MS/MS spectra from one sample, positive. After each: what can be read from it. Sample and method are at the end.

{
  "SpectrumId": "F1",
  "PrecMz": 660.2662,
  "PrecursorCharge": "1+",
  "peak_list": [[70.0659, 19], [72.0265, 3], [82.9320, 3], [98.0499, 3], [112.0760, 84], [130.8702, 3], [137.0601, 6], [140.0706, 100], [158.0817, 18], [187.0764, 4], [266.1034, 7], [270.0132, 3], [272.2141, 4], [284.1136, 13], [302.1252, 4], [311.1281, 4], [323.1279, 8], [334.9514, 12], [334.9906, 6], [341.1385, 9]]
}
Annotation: Small ions: 158.0817 C7H12NO3+, 112.0760 C6H10NO+, 70.0659 C4H8N+. Possible markers: 70.0659 (proline immonium). No confident formula. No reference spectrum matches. Retention 249 s.

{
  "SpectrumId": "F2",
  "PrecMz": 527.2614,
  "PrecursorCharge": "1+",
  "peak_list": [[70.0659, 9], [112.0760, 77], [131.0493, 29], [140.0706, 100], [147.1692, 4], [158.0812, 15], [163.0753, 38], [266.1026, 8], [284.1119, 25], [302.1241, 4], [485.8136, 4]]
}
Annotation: Small ions: 112.0760 C6H10NO+, 70.0659 C4H8N+. Tentative formulas, best first: C25H39N2O10+ 0.09. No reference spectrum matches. Retention 261 s.

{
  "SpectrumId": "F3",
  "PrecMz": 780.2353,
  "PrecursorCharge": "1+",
  "peak_list": [[70.0658, 17, "C4H8N+"], [85.0290, 3], [109.0287, 5, "C6H5O2+"], [112.0760, 85, "C6H10NO+"], [140.0706, 100, "C7H10NO2+"], [158.0810, 18, "C7H12NO3+"], [242.1012, 3], [266.1026, 7, "C13H16NO5+"], [284.1127, 13, "C13H18NO6+"], [302.1244, 2], [317.0653, 21, "C16H13O7+"], [334.9417, 3], [334.9807, 5], [359.0769, 4], [407.0820, 2], [618.1817, 3]]
}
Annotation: Ion formula probably C35H42NO19+. This ion alone may not settle the call. Estimated probability 0.50. Retention 250 s.

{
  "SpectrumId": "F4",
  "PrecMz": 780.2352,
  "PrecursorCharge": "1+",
  "peak_list": [[70.0658, 17, "C4H8N+"], [85.0289, 3], [109.0287, 4], [112.0760, 80, "C6H10NO+"], [140.0706, 100, "C7H10NO2+"], [158.0813, 17, "C7H12NO3+"], [266.1029, 7, "C13H16NO5+"], [284.1133, 20, "C13H18NO6+"], [302.1236, 3], [317.0653, 17, "C16H13O7+"], [334.9449, 2], [334.9815, 4], [335.0433, 2], [359.0749, 3]]
}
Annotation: Ion formula probably C35H42NO19+. This ion alone may not settle the call. Estimated probability 0.60. Retention 252 s.

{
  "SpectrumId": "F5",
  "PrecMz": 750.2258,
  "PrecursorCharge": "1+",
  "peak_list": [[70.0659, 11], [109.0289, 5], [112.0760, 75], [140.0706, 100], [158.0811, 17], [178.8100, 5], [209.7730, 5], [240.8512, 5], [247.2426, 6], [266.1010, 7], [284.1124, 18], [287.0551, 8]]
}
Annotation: Tentative formulas, best first: C34H40NO18+ 0.54. Under C34H40NO18+: peaks explained: 287.0551 C15H11O6+, 284.1124 C13H18NO6+, 247.2426 C18H31+, 158.0811 C7H12NO3+, 109.0289 C6H5O2+. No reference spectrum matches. Retention 253 s.

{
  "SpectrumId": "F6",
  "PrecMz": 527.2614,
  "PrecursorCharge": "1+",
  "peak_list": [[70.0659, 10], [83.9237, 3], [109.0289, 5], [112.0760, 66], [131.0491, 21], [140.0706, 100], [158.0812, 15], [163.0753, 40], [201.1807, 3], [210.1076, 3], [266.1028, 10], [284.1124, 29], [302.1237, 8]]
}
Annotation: Small ions: 112.0760 C6H10NO+, 70.0659 C4H8N+. Tentative formulas, best first: C25H39N2O10+ 0.13. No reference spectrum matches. Retention 261 s.

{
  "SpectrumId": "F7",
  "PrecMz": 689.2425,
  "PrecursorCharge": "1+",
  "peak_list": [[173.0041, 7], [205.0469, 62, "C9H10NaO4+"], [334.9533, 21], [334.9918, 12], [415.1351, 14, "C20H24NaO8+"], [429.1514, 15, "C21H26NaO8+"], [492.1673, 8], [623.7235, 8], [670.5053, 9], [689.2389, 100, "C32H42NaO15+ precursor"]]
}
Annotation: Ion formula probably C32H42NaO15+. Estimated probability 0.69. Retention 250 s.

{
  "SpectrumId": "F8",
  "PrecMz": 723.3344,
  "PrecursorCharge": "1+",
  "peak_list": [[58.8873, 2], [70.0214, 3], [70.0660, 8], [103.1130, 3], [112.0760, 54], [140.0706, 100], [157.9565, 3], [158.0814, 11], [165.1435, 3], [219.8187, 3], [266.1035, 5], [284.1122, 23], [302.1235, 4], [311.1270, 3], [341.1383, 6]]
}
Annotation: Small ions: 158.0814 C7H12NO3+, 112.0760 C6H10NO+, 70.0660 C4H8N+. Tentative formulas, best first: C35H51N2O14+ 0.14. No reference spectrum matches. Retention 251 s.

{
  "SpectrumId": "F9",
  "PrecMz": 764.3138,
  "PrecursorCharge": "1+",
  "peak_list": [[153.0547, 100, "C8H9O3+"], [154.0390, 2], [167.0705, 7, "C9H11O3+"], [187.0753, 3], [216.0780, 4], [247.0968, 10, "C14H15O4+"], [297.1121, 6, "C18H17O4+"], [307.0975, 17, "C19H15O4+"], [309.1130, 3], [325.1067, 72, "C19H17O5+"], [335.8417, 3], [337.1035, 3], [339.1225, 50, "C20H19O5+"], [341.1396, 5, "C20H21O5+"], [351.1231, 5, "C21H19O5+"], [357.1333, 85, "C20H21O6+"], [369.1328, 12, "C21H21O6+"], [387.1448, 6, "C21H23O7+"], [659.2349, 3], [707.7952, 3]]
}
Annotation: [M+NH4]+ of C37H46O16; a weak lead is COc1cc(C(O)C(CO)Oc2c(OC)cc(C3Oc4c(OC)cc(C=CCO)cc4C3COC3OC(CO)C(O)C(O)C3O)cc2OC)ccc1O or something close to it. Estimated probability 0.50. Retention 284 s.
Chance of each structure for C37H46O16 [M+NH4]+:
COc1cc(C(O)C(CO)Oc2c(OC)cc(C3Oc4c(OC)cc(C=CCO)cc4C3COC3OC(CO)C(O)C(O)C3O)cc2OC)ccc1O: 13%
COc1cc(C(O)C(CO)Oc2c(OC)cc(C3Oc4c(OC)cc(C=CCO)cc4C3CO)cc2OC)ccc1OC1OC(CO)C(O)C(O)C1O (in silico): 3%
none of these: 84%

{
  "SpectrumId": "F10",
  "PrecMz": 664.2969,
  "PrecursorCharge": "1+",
  "peak_list": [[70.0658, 17, "C4H8N+"], [109.0289, 5, "C6H5O2+"], [112.0760, 89, "C6H10NO+"], [140.0706, 100, "C7H10NO2+"], [158.0812, 25, "C7H12NO3+"], [230.1012, 2], [266.1022, 8, "C13H16NO5+"], [284.1129, 21, "C13H18NO6+"], [302.1236, 8], [427.0956, 2], [434.1037, 2]]
}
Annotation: Ion formula probably C34H42N5O9+. This ion alone may not settle the call. Estimated probability 0.55. Retention 285 s.

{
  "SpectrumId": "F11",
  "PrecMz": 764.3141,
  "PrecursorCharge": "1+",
  "peak_list": [[153.0546, 96, "C8H9O3+"], [167.0706, 9, "C9H11O3+"], [193.7990, 5], [216.0789, 8], [247.0958, 10, "C14H15O4+"], [297.1132, 7, "C18H17O4+"], [307.0952, 17], [325.1069, 74, "C19H17O5+"], [325.1431, 7, "C20H21O4+"], [339.1231, 50, "C20H19O5+"], [341.1398, 9, "C20H21O5+"], [351.1206, 8], [357.1332, 100, "C20H21O6+"], [361.3109, 5, "C24H41O2+"], [369.1324, 9, "C21H21O6+"], [387.1392, 5, "C28H19O2+"]]
}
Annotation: [M+NH4]+ of C37H46O16; a weak lead is COc1cc(C(O)C(CO)Oc2c(OC)cc(C3Oc4c(OC)cc(C=CCO)cc4C3COC3OC(CO)C(O)C(O)C3O)cc2OC)ccc1O or something close to it. Class: 2-arylbenzofuran flavonoids. Estimated probability 0.50. Retention 283 s.
Chance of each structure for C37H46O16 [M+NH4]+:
COc1cc(C(O)C(CO)Oc2c(OC)cc(C3Oc4c(OC)cc(C=CCO)cc4C3COC3OC(CO)C(O)C(O)C3O)cc2OC)ccc1O: 13%
COc1cc(C(O)C(CO)Oc2c(OC)cc(C3Oc4c(OC)cc(C=CCO)cc4C3CO)cc2OC)ccc1OC1OC(CO)C(O)C(O)C1O (in silico): 3%
none of these: 84%

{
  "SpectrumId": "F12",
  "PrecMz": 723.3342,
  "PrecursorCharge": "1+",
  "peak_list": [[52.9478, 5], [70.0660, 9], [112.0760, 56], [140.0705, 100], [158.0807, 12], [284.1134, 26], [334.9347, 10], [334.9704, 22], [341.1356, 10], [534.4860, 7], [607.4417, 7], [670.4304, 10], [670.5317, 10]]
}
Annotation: Small ions: 112.0760 C6H10NO+, 70.0660 C4H8N+. No confident formula. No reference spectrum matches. Retention 251 s.

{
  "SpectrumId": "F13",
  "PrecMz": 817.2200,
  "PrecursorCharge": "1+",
  "peak_list": [[69.0344, 3], [82.9200, 2], [104.1126, 2], [127.0391, 3], [152.9239, 2], [175.0399, 4], [207.0652, 100, "C11H11O4+"], [287.0553, 39, "C15H11O6+"], [291.0866, 3], [298.0505, 2], [334.9614, 7], [343.3615, 2], [351.1076, 8, "C17H19O8+"], [369.1182, 15, "C17H21O9+"], [540.5370, 2], [558.9990, 3], [746.2849, 3]]
}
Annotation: [M+H]+ of C38H40O20; a weak lead is COc1cc(C=CC(=O)OC2C(OC3C(CO)OC(Oc4c(-c5ccc(O)cc5)oc5cc(O)cc(O)c5c4=O)C(O)C3O)OC(CO)C(O)C2O)cc(OC)c1O or something close to it. Estimated probability 0.52. Retention 269 s.
Chance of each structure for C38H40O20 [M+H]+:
COc1cc(C=CC(=O)OC2C(OC3C(Oc4c(-c5ccc(O)cc5)oc5cc(O)cc(O)c5c4=O)OC(CO)C(O)C3O)OC(CO)C(O)C2O)cc(OC)c1O: 24%
COc1cc(C=CC(=O)OCC2OC(Oc3c(-c4ccc(O)cc4)oc4cc(OC5OC(CO)C(O)C(O)C5O)cc(O)c4c3=O)C(O)C(O)C2O)cc(OC)c1O: 11%
COc1cc(C=CC(=O)OC2C(Oc3c(-c4ccc(OC5OC(CO)C(O)C(O)C5O)cc4)oc4cc(O)cc(O)c4c3=O)OC(CO)C(O)C2O)cc(OC)c1O: 6%
COc1cc(C=CC(=O)OC2C(OC3C(CO)OC(Oc4c(-c5ccc(O)cc5)oc5cc(O)cc(O)c5c4=O)C(O)C3O)OC(CO)C(O)C2O)cc(OC)c1O: 5%
none of these: 54%

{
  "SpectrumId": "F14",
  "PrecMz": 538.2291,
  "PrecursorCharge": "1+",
  "peak_list": [[72.9523, 2], [81.0340, 2], [85.0290, 8, "C4H5O2+"], [127.0390, 3], [131.0495, 4, "C9H7O+"], [137.0598, 79, "C8H9O2+"], [146.1218, 3], [161.0601, 13, "C10H9O2+"], [163.0751, 35, "C10H11O2+"], [175.0754, 100, "C11H11O2+"], [187.0750, 6, "C12H11O2+"], [189.0911, 3], [193.0862, 7, "C11H13O3+"], [199.0751, 5, "C13H11O2+"], [201.0916, 4], [251.1061, 5, "C17H15O2+"], [263.1082, 3], [279.1022, 13, "C18H15O3+"], [291.1008, 7, "C19H15O3+"], [292.1128, 3], [299.0627, 3], [311.1277, 43, "C19H19O4+"], [323.1280, 24], [325.1434, 7, "C20H21O4+"], [335.0130, 6], [335.0522, 6], [341.1404, 3], [382.0159, 3]]
}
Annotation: [M+NH4]+ of C26H32O11; a weak lead is COc1cc(C2Oc3c(OC)cc(C=CCO)cc3C2COC2OC(CO)C(O)C(O)C2O)ccc1O or something close to it. Estimated probability 0.52. Retention 285 s.
Chance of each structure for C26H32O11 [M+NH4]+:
Dehydrodiconiferyl alcohol 4-O-beta-D-glucopyranoside, COc1cc(C2Oc3c(OC)cc(C=CCO)cc3C2CO)ccc1OC1OC(CO)C(O)C(O)C1O: 30%
COc1cc(C2Oc3c(OC)cc(C=CCO)cc3C2COC2OC(CO)C(O)C(O)C2O)ccc1O: 5%
COc1cc(C2Oc3c(OC)cc(C=CCOC4OC(CO)C(O)C(O)C4O)cc3C2CO)ccc1O: 5%
none of these: 60%

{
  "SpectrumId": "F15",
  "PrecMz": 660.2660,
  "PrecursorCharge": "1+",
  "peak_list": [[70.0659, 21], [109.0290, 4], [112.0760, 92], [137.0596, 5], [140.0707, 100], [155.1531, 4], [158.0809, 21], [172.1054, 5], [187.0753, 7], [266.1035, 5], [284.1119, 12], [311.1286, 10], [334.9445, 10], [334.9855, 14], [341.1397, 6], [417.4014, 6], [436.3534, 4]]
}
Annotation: Small ions: 140.0707 C7H10NO2+, 112.0760 C6H10NO+, 70.0659 C4H8N+. Possible markers: 70.0659 (proline immonium). No confident formula. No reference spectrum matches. Retention 251 s.

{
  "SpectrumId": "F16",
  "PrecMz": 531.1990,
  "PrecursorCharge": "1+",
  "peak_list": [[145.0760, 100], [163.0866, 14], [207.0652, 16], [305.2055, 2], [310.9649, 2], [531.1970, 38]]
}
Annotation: Small ions: 145.0760 C9H9N2+. Tentative formulas, best first: C27H35N2O5S2+ 0.08. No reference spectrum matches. Retention 246 s.

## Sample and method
Sample origin: Brassica juncea
MS platform: Orbitrap Fusion
Study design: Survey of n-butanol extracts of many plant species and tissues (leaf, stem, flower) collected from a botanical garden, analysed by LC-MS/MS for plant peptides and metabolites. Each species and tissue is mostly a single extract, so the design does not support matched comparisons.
Setting: botanical garden, adult live plants
Material: leaf
Data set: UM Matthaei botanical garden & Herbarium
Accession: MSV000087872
